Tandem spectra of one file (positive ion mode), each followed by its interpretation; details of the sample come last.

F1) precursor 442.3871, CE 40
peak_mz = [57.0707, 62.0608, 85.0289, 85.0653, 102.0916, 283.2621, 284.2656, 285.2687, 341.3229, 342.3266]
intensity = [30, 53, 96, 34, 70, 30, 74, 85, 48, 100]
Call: By mass alone: 85.0653 C5H9O+, 85.0289 C4H5O2+, 62.0608 C2H8NO+, 57.0707 C4H9+. The spectrum may be mixed. tR 131 s.

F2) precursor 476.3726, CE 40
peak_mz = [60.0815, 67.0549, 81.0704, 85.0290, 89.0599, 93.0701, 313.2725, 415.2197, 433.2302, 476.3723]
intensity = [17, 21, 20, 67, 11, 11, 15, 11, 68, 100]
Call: The ion is C29H50NO4+. Likely class: Fatty Acyls. (p = 0.99). tR 80 s.
Assigned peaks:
  60.0815 = C3H10N+
  67.0549 = C5H7+
  81.0704 = C6H9+
  85.0290 = C4H5O2+
  93.0701 = C7H9+
  476.3723 = precursor

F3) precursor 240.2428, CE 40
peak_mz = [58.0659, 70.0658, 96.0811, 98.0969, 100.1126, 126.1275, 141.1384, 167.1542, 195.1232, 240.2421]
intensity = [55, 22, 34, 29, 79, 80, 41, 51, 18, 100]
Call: Ranked ion formulas (unconfirmed): C14H30N3+ (score 0.83, explains 91%). Top candidate: [M+H]+ of C14H29N3. Under C14H30N3+: peaks explained: 167.1542 C10H19N2+, 141.1384 C8H17N2+, 126.1275 C8H16N+, 100.1126 C6H14N+, 98.0969 C6H12N+, 96.0811 C6H10N+, 70.0658 C4H8N+, 58.0659 C3H8N+. tR 331 s.

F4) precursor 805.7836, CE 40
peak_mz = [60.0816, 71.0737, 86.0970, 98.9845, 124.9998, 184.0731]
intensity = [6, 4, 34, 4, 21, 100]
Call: By mass alone: 86.0970 C5H12N+, 60.0816 C3H10N+. The spectrum may be mixed. tR 381 s.

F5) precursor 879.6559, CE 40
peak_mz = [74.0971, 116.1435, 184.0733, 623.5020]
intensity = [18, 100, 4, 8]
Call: Tentative composition C50H92N2O8P+. (p = 0.61). tR 412 s.
Assigned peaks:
  74.0971 = C4H12N+
  116.1435 = C7H18N+

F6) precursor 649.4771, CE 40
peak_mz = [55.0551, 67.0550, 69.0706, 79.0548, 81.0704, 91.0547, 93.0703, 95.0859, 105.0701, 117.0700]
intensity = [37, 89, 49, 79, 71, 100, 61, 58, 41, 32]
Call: By mass alone: 117.0700 C9H9+, 105.0701 C8H9+, 95.0859 C7H11+, 93.0703 C7H9+, 91.0547 C7H7+, 81.0704 C6H9+, 79.0548 C6H7+, 69.0706 C5H9+, 67.0550 C5H7+, 55.0551 C4H7+. Possible markers: 91.0547 (benzyl or tropylium). Ranked ion formulas (unconfirmed): C35H70O8P+ (score 0.47, explains 100%). The spectrum may be mixed. tR 421 s.

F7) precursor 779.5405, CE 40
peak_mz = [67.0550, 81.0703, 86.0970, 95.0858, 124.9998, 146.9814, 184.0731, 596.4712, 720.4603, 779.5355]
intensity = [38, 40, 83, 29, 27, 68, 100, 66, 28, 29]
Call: The ion is C42H78NNaO8P+. What was isolated is the M+1 isotope of that ion. (p = 0.95). tR 351 s.

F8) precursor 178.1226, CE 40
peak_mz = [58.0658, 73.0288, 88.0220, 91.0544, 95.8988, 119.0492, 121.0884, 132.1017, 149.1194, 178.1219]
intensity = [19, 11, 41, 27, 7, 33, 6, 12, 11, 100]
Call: The ion is C11H16NO+. This ion alone may not settle the call. The spectrum may be mixed. tR 170 s.

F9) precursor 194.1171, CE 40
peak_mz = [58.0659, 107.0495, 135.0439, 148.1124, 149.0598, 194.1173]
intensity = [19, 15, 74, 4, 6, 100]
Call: Mass differences fit C3H9N to 135.0439. By mass alone: 148.1124 C10H14N+, 58.0659 C3H8N+. tR 323 s.

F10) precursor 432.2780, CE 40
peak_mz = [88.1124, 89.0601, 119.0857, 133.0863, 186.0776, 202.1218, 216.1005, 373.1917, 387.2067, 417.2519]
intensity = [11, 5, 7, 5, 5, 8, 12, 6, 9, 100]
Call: By mass alone: 119.0857 C9H11+, 88.1124 C5H14N+. tR 135 s.

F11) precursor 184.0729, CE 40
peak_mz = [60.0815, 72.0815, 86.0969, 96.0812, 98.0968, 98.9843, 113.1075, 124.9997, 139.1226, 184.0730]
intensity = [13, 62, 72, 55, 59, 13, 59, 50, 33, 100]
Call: The ion is C5H15NO4P+. The spectrum may be mixed. tR 107 s.

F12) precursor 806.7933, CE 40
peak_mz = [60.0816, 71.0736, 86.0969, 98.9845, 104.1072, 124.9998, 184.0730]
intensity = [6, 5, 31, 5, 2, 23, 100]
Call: By mass alone: 86.0969 C5H12N+, 60.0816 C3H10N+. The spectrum may be mixed. tR 377 s.

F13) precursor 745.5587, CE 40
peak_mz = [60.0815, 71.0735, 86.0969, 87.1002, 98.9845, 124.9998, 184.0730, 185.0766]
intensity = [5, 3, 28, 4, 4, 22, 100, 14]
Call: Tentative composition C41H79NO8P+. tR 392 s.

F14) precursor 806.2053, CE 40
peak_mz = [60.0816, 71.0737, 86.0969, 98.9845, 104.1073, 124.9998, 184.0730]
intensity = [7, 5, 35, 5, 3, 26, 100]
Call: By mass alone: 86.0969 C5H12N+, 60.0816 C3H10N+. The spectrum may be mixed. tR 378 s.

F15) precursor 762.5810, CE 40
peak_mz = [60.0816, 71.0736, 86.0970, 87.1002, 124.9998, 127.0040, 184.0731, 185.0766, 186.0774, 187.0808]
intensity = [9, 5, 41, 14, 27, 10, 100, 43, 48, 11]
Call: By mass alone: 127.0040 C5H3O4+, 86.0970 C5H12N+, 60.0816 C3H10N+. tR 426 s.

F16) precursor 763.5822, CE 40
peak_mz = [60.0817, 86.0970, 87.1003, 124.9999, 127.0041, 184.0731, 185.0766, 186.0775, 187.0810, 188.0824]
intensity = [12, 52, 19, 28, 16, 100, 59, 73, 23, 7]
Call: By mass alone: 86.0970 C5H12N+, 60.0817 C3H10N+. tR 427 s.

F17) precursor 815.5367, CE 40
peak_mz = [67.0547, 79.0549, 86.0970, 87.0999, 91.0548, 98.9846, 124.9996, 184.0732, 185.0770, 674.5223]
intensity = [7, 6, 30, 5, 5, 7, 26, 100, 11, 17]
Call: Mass differences fit C2H8NO4P to 674.5223. By mass alone: 86.0970 C5H12N+, 79.0549 C6H7+, 67.0547 C5H7+. tR 385 s.

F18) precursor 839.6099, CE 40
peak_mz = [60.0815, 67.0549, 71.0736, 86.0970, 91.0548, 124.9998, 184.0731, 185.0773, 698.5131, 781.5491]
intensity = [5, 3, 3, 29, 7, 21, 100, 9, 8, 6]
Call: By mass alone: 91.0548 C7H7+, 86.0970 C5H12N+. tR 299 s.

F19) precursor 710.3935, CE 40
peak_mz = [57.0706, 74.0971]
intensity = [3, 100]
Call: By mass alone: 74.0971 C4H12N+. Ranked ion formulas (unconfirmed): C33H60NO15+ (score 0.22, explains 63%). tR 87 s.

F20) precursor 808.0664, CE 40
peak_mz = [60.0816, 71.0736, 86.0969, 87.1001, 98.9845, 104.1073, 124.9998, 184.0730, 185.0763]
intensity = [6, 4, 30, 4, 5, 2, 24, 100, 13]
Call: By mass alone: 86.0969 C5H12N+, 60.0816 C3H10N+. tR 383 s.

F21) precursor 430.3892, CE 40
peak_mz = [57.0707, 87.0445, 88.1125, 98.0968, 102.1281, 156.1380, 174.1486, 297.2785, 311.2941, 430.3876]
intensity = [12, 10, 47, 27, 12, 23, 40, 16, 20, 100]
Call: Ion C25H52NO4+, likely [M+H]+ of C25H51NO4; structure open. (p = 0.74). tR 140 s.
Assigned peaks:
  57.0707 = C4H9+
  87.0445 = C4H7O2+
  88.1125 = C5H14N+
  98.0968 = C6H12N+
  102.1281 = C6H16N+
  156.1380 = C9H18NO+
  174.1486 = C9H20NO2+
  297.2785 = C19H37O2+
  311.2941 = C20H39O2+
  430.3876 = precursor
Chance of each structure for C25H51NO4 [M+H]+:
  CCCCCCCCCCCCCCCC(=O)OC(C)CN(CC(C)O)CC(C)O (in silico): 0.15
  none of these: 0.85

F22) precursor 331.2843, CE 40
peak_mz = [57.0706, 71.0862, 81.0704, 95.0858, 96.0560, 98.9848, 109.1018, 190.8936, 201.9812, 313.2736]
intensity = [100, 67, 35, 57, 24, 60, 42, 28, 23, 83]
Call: A weak lead: MG 16:0, C19H38O4, [M+H]+. (p = 0.66). tR 123 s.
Assigned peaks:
  57.0706 = C4H9+
  71.0862 = C5H11+
  81.0704 = C6H9+
  95.0858 = C7H11+
  109.1018 = C8H13+
  313.2736 = C19H37O3+ (H2O lost)

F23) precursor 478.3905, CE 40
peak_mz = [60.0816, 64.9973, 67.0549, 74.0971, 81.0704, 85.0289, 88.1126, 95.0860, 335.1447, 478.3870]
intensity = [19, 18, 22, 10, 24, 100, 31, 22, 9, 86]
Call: Tentative composition C29H52NO4+. (p = 0.71). tR 95 s.
Assigned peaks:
  60.0816 = C3H10N+
  67.0549 = C5H7+
  74.0971 = C4H12N+
  81.0704 = C6H9+
  85.0289 = C4H5O2+
  88.1126 = C5H14N+
  95.0860 = C7H11+
  478.3870 = precursor

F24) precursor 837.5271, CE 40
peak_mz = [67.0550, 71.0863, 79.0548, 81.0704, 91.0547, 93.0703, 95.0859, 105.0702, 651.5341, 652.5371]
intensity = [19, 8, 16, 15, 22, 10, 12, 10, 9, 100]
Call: Tentative composition C44H79NaO11P+. This ion alone may not settle the call. (p = 0.64) The spectrum may be mixed. tR 410 s.
Assigned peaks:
  67.0550 = C5H7+
  71.0863 = C5H11+
  79.0548 = C6H7+
  81.0704 = C6H9+
  91.0547 = C7H7+
  93.0703 = C7H9+
  95.0859 = C7H11+
  105.0702 = C8H9+

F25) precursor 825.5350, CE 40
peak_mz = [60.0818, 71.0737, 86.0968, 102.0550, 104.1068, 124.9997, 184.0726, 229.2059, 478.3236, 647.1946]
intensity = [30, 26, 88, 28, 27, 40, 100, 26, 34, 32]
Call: A weak lead: PC 36:7;O2, C44H74NO10P, [M+NH4]+. (p = 0.59). tR 379 s.
Assigned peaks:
  60.0818 = C3H10N+
  86.0968 = C5H12N+
  102.0550 = C4H8NO2+
  104.1068 = C5H14NO+
  124.9997 = C2H6O4P+

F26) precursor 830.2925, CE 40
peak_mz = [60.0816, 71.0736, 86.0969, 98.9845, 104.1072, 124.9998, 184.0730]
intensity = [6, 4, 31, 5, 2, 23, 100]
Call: By mass alone: 86.0969 C5H12N+, 60.0816 C3H10N+. The spectrum may be mixed. tR 320 s.

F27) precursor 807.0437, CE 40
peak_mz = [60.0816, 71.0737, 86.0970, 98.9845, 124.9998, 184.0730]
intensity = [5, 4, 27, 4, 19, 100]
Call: By mass alone: 86.0970 C5H12N+, 60.0816 C3H10N+. tR 383 s.

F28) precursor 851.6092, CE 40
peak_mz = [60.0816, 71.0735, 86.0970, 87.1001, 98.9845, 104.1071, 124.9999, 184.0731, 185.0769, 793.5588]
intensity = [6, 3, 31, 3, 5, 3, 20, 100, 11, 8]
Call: By mass alone: 86.0970 C5H12N+, 60.0816 C3H10N+. tR 334 s.

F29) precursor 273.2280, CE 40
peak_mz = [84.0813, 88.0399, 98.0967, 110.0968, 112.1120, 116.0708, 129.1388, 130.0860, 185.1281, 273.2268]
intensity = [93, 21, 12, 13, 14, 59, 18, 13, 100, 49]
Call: Ion C13H29N4O2+, likely [M+H]+ of C13H28N4O2; structure open. (p = 0.79). tR 90 s.
Assigned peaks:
  84.0813 = C5H10N+
  88.0399 = C3H6NO2+
  98.0967 = C6H12N+
  110.0968 = C7H12N+
  112.1120 = C7H14N+
  116.0708 = C5H10NO2+
  129.1388 = C7H17N2+
  130.0860 = C6H12NO2+
  185.1281 = C9H17N2O2+ (C4H12N2 lost)
  273.2268 = precursor

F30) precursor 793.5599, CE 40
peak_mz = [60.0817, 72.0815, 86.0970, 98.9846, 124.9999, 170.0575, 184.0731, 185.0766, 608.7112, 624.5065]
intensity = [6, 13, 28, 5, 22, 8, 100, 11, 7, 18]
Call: Tentative composition C45H79NO8P+. The spectrum may be mixed. tR 397 s.

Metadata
Organism: Mus musculus
Acquired on: Thermo Q Exactive Plus Orbitrap
Treatment: transverse aortic constriction
Method: positive ion mode, reversed phase C18
Time: 2 weeks post-surgery
Material: heart
Genotype: Fgf21 floxed control (wild type)
Sample: surgery: TAC
Data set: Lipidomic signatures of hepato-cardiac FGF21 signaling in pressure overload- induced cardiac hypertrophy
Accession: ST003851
